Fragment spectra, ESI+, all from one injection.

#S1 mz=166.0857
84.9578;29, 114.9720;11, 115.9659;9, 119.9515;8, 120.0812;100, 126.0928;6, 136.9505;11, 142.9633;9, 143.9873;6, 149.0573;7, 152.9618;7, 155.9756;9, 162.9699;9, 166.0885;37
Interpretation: The ion is C9H12NO2+. Observed at 0.7 min.
Possible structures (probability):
- Cinnamic acid, O=C(O)C=Cc1ccccc1 as [M+NH4]+ (0.30)
- Phenylalanine, NC(Cc1ccccc1)C(=O)O as [M+H]+ (0.04)
- other (0.66)
Annotated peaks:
- 120.0812 C8H10N+ (loss of CH2O2)

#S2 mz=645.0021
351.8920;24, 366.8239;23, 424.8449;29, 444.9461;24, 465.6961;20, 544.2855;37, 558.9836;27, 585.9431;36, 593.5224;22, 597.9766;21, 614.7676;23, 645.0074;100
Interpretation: Likely inorganic or metal-containing ion. Observed at 1.2 min.

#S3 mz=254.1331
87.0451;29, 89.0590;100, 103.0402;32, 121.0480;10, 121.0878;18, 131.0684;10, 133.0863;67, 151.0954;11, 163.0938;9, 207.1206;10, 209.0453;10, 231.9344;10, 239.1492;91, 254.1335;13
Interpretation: Fragments with one fitting formula: 89.0590 C4H9O2+. Commonly read as 89.0590 (polyethylene glycol unit), though other structures fit. Observed at 1.9 min.

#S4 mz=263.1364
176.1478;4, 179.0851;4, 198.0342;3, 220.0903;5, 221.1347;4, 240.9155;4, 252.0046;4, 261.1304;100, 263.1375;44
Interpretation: Ion formula probably C12H20N2NaO3+. Another ion of the same compound would help confirm this. Observed at 1.9 min.

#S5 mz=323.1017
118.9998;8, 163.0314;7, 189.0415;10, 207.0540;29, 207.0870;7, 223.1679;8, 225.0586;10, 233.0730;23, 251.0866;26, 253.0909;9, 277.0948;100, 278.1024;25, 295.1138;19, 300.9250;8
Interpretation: Ion formula probably C18H15N2O4+. A better scan would help confirm this. Observed at 1.9 min.

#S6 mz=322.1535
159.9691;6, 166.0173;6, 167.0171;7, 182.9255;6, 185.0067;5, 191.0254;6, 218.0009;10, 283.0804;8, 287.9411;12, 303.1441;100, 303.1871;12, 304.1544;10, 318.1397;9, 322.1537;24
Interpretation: Ion formula probably C19H20N3O2+. A better scan would help confirm this. Observed at 2.0 min.

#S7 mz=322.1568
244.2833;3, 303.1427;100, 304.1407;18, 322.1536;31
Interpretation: Ion formula probably C19H20N3O2+. A better scan would help confirm this. Observed at 2.0 min.

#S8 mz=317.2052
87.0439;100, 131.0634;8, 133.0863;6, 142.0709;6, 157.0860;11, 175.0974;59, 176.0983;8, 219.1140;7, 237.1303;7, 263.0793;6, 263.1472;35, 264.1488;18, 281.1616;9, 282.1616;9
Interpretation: Fragments with one fitting formula: 157.0860 C8H13O3+, 87.0439 C4H7O2+. Observed at 2.1 min.

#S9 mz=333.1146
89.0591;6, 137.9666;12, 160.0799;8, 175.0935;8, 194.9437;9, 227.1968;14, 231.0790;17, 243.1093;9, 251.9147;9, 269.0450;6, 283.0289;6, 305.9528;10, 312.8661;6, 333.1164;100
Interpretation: Ion formula probably C12H22NaO9+. A better scan would help confirm this. Observed at 2.1 min.

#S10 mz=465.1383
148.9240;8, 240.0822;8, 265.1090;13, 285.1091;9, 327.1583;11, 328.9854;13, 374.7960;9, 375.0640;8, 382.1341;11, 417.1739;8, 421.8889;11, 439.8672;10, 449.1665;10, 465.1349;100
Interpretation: Ion formula probably C20H26NaO11+. A better scan would help confirm this. Observed at 2.2 min.

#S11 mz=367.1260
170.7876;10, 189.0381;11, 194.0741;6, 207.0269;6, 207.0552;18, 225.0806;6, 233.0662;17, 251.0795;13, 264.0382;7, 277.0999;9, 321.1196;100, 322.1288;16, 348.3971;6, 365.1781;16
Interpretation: Ion C18H18F3N2O3+, likely [M+H]+ of C18H17F3N2O3; structure open. A better scan would help confirm this. Observed at 2.2 min.
Possible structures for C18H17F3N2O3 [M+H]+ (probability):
- Ridogrel, O=C(O)CCCCON=C(c1cccnc1)c1cccc(C(F)(F)F)c1 (0.25)
- other (0.75)
Annotated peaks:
- 207.0269 C8H6F3O3+ (loss of C10H12N2)
- 207.0552 C10H8FN2O2+ (loss of C8H10F2O)
- 225.0806 C14H10FN2+ (loss of C4H8F2O3)
- 233.0662 C10H10F3NO2+•
- 321.1196 C17H16F3N2O+ (loss of CH2O2)
- 322.1288 C17H17F3N2O+•

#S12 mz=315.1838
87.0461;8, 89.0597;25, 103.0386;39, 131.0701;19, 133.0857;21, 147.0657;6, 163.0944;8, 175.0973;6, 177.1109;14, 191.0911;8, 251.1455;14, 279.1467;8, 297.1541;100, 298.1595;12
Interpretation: Reads as magnesium adduct ion (MgC15H31O3S+). Observed at 2.2 min.

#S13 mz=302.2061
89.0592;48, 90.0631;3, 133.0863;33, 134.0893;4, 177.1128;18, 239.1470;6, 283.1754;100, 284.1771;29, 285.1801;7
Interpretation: Reads as magnesium adduct ion (MgC16H31O2Na+). Observed at 2.2 min.

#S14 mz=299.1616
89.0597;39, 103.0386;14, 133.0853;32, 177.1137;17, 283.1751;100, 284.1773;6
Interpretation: Fragments with one fitting formula: 103.0386 C4H7O3+, 89.0597 C4H9O2+. Commonly read as 89.0597 (polyethylene glycol unit), though other structures fit. Observed at 2.2 min.

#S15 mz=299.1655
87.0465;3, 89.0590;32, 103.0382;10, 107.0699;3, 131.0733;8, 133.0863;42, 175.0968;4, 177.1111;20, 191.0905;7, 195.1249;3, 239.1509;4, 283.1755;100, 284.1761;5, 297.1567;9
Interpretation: Fragments with one fitting formula: 103.0382 C4H7O3+, 89.0590 C4H9O2+. Commonly read as 89.0590 (polyethylene glycol unit), though other structures fit. Observed at 2.2 min.

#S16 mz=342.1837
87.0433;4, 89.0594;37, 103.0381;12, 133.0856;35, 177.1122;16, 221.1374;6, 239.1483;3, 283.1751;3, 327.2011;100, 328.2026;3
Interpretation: Reads as magnesium adduct ion (MgC18H28N3S+). Observed at 2.4 min.

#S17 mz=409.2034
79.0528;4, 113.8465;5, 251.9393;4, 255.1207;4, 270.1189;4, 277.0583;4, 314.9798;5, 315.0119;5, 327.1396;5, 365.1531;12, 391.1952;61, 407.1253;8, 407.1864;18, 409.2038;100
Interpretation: Unknown. Observed at 2.4 min.

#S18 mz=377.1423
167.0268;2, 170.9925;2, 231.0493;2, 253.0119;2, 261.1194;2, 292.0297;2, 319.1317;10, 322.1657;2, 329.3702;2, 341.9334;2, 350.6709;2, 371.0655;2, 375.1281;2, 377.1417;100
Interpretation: Ion formula probably C14H26NaO10+. A better scan would help confirm this. Observed at 2.4 min.

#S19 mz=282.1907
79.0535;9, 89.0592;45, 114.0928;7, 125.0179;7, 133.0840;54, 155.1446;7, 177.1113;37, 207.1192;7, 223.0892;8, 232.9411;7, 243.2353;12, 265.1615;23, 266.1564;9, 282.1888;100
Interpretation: Ion formula probably C12H28NO6+. A better scan would help confirm this. Observed at 2.4 min.

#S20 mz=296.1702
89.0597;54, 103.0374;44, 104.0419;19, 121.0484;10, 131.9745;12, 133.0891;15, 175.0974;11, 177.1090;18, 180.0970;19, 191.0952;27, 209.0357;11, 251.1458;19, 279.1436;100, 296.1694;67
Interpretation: Ion formula probably C12H26NO7+. A better scan would help confirm this. Observed at 2.5 min.

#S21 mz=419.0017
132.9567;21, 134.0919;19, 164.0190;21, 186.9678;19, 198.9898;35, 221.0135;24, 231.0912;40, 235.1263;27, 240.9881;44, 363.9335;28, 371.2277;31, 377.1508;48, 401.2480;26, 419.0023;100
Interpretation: Ion formula probably C12H19Cl3NaO8+. A better scan would help confirm this. Some main peaks are unassigned, so the spectrum may be mixed. Observed at 2.5 min.

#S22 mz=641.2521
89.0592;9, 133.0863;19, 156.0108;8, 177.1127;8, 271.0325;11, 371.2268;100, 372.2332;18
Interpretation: Fragments with one fitting formula: 89.0592 C4H9O2+. Observed at 2.5 min.

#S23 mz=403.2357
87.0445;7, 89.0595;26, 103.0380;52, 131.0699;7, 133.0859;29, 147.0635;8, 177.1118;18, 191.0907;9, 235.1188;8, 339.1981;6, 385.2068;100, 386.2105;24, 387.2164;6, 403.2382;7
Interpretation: Reads as magnesium adduct ion (MgC14H36N4O6Na+). Observed at 2.6 min.

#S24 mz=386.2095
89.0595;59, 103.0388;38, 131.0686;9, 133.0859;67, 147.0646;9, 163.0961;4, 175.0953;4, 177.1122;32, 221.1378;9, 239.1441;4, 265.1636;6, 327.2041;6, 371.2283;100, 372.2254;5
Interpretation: Reads as magnesium adduct ion (MgC13H34N2O9+). Observed at 2.6 min.

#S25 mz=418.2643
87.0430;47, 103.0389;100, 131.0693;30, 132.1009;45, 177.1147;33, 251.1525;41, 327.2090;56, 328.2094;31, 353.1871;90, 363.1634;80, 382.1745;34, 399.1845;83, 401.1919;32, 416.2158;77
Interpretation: Fragments with one fitting formula: 103.0389 C4H7O3+, 87.0430 C4H7O2+. Observed at 2.6 min.

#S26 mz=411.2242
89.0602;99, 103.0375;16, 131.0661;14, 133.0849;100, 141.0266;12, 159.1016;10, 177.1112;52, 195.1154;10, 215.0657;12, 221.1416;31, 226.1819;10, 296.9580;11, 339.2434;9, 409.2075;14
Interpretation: Ion formula probably C18H35O10+. A better scan would help confirm this. Observed at 2.6 min.
Annotated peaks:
- 89.0602 C4H9O2+
- 159.1016 C8H15O3+
- 195.1154 C15H15+

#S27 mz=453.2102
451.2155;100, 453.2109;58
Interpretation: The ion is C18H38KO10+. Another ion of the same compound would help confirm this. Some main peaks are unassigned, so the spectrum may be mixed. Observed at 2.6 min.

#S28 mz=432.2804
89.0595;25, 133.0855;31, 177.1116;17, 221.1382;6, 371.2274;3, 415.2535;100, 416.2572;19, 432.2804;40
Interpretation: Likely Nonaethylene glycol, OCCOCCOCCOCCOCCOCCOCCOCCOCCO (C18H38O10, [M+NH4]+). Likely class: Organooxygen compounds. Observed at 2.6 min.
Possible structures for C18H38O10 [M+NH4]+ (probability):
- Nonaethylene glycol, OCCOCCOCCOCCOCCOCCOCCOCCOCCO (0.87)
- other (0.13)
Annotated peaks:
- 89.0595 C4H9O2+
- 221.1382 C10H21O5+
- 415.2535 C18H39O10+ (loss of NH3)
- 432.2804 C18H42NO10+ precursor

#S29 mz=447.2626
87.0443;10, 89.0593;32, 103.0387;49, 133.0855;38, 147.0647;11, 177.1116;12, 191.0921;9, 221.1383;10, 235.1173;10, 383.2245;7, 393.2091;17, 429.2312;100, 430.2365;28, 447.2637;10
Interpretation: Fragments with one fitting formula: 103.0387 C4H7O3+, 89.0593 C4H9O2+, 87.0443 C4H7O2+. Commonly read as 89.0593 (polyethylene glycol unit), though other structures fit. Observed at 2.7 min.

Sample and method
Source: Homo sapiens
Acquired on: maXis impact HD
Preparation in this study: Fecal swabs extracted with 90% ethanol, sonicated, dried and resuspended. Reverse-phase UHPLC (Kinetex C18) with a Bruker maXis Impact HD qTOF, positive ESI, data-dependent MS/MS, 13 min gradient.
Extract: 90% ethanol-water
Method: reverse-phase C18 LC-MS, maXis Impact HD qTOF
Material: stool (fecal swab)
Dataset: American Gut Phase 1 - Metabolomics
